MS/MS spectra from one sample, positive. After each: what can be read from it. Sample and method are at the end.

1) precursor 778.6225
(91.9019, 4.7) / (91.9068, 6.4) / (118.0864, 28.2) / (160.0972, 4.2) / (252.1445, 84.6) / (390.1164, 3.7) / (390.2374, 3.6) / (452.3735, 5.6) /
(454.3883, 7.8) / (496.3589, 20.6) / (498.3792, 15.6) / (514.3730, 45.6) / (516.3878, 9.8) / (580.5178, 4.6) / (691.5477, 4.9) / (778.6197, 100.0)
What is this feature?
Small ions: 160.0972 C7H14NO3+, 118.0864 C5H12NO2+. Formula: undetermined. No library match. Observed at 9.5 min.

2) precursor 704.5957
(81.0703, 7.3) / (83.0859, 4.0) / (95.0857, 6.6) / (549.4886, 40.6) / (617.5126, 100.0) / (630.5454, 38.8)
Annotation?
Small ions: 95.0857 C7H11+, 81.0703 C6H9+. Formula: undetermined. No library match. Observed at 9.5 min.

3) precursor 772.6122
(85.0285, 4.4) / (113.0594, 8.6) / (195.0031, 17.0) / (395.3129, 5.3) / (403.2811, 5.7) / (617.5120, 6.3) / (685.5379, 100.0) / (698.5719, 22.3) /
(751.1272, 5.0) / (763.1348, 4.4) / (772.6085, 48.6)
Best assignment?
Best ion formula, uncertain: C45H83NNaO7+. (p = 0.50). Observed at 9.6 min.
Peak assignments: 85.0285 C4H5O2+; 113.0594 C6H9O2+; 395.3129 C22H44NaO4+; 403.2811 C23H40NaO4+; 617.5120 C37H70NaO5+; 685.5379 C41H74NaO6+ (loss of C4H9NO); 772.6085 C45H83NNaO7+ precursor

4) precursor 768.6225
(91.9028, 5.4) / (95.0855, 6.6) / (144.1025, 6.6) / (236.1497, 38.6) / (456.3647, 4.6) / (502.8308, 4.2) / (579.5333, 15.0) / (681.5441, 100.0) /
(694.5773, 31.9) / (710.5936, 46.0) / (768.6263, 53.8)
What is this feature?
Small ions: 144.1025 C7H14NO2+, 95.0855 C7H11+. Formula: undetermined. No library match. Observed at 9.4 min.

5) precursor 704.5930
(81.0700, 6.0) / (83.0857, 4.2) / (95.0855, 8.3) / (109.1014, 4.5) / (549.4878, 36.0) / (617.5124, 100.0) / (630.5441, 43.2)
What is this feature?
Small ions: 95.0855 C7H11+, 81.0700 C6H9+. Formula: undetermined. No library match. Observed at 9.5 min.

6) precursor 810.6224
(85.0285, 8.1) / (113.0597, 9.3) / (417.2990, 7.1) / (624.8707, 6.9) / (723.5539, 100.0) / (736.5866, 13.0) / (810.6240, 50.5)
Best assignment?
Small ions: 113.0597 C6H9O2+, 85.0285 C4H5O2+. Formula: undetermined. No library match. Observed at 9.5 min.

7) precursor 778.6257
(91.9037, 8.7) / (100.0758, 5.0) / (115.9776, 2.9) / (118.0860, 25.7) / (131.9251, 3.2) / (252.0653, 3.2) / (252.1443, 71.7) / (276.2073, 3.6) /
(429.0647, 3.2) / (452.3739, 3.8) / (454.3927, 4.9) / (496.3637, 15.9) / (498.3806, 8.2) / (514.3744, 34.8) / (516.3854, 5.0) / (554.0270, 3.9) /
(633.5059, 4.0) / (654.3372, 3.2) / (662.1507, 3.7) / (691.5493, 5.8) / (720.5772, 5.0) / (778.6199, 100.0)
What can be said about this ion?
Small ions: 118.0860 C5H12NO2+, 100.0758 C5H10NO+. Formula: undetermined. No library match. Observed at 9.5 min.

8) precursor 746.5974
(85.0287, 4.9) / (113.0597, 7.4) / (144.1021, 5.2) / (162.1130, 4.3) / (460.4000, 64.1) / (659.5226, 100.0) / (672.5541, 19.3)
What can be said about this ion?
Small ions: 144.1021 C7H14NO2+, 113.0597 C6H9O2+. Formula: undetermined. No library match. Observed at 9.6 min.

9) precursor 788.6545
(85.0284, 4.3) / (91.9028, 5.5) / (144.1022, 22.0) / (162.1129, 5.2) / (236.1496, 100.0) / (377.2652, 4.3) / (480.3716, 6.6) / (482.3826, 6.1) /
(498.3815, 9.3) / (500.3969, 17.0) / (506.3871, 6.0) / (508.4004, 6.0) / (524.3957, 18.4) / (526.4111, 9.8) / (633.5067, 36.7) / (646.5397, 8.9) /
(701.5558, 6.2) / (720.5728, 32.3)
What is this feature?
Small ions: 162.1129 C7H16NO3+, 144.1022 C7H14NO2+. Formula: undetermined. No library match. Observed at 9.5 min.

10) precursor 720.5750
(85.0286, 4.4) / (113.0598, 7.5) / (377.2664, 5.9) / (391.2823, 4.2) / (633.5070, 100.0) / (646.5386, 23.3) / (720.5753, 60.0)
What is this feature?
Best ion formula, uncertain: C41H79NNaO7+. Observed at 9.4 min.
Peak assignments: 85.0286 C4H5O2+; 113.0598 C6H9O2+; 377.2664 C21H38NaO4+; 391.2823 C22H40NaO4+; 633.5070 C37H70NaO6+ (loss of C4H9NO); 646.5386 C38H73NNaO5+ (loss of C3H6O2); 720.5753 C41H79NNaO7+ precursor

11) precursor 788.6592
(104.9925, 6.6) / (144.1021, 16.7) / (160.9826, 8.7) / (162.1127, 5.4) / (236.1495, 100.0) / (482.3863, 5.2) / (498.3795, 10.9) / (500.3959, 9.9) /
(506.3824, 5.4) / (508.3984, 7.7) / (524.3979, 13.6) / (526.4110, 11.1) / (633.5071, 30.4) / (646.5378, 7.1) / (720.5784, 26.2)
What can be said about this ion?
Small ions: 162.1127 C7H16NO3+, 144.1021 C7H14NO2+. Formula: undetermined. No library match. Observed at 9.5 min.

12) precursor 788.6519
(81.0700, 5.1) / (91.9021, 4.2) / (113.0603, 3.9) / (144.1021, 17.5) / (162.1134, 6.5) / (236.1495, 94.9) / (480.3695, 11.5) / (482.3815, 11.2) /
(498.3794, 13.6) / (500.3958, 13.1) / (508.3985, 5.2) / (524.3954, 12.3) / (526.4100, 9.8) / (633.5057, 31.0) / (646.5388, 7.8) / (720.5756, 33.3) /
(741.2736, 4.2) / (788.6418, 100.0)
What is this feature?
Small ions: 162.1134 C7H16NO3+, 144.1021 C7H14NO2+, 81.0700 C6H9+. Formula: undetermined. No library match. Observed at 9.4 min.

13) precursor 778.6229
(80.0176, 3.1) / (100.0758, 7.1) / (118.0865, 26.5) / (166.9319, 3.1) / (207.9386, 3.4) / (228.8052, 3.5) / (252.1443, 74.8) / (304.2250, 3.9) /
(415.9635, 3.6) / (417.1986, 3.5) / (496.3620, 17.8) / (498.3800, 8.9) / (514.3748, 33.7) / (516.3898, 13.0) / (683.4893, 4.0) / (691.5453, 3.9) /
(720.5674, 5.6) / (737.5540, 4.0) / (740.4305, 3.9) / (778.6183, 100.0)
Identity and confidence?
Small ions: 118.0865 C5H12NO2+, 100.0758 C5H10NO+. Formula: undetermined. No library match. Observed at 9.6 min.

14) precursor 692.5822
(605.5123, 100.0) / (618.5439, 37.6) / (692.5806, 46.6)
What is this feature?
Best ion formula, uncertain: C40H79NNaO6+. Another ion of the same compound would help confirm this. (p = 0.83). Observed at 9.4 min.

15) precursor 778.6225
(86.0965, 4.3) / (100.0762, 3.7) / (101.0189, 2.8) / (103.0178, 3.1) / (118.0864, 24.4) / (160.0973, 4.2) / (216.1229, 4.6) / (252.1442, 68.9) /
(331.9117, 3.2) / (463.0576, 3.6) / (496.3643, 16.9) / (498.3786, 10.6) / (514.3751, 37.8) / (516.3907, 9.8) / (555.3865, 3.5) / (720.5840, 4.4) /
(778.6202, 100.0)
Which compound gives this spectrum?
Small ions: 160.0973 C7H14NO3+, 118.0864 C5H12NO2+, 100.0762 C5H10NO+, 86.0965 C5H12N+. Formula: undetermined. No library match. Observed at 9.4 min.

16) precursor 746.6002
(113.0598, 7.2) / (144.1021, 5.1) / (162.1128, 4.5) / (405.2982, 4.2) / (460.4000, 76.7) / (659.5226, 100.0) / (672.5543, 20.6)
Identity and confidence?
Small ions: 144.1021 C7H14NO2+, 113.0598 C6H9O2+. Formula: undetermined. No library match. Observed at 9.6 min.

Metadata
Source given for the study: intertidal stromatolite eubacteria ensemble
Instrument: Q Exactive
Preparation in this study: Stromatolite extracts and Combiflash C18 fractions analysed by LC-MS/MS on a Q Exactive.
Sample metadata: setting: intertidal pool
Project: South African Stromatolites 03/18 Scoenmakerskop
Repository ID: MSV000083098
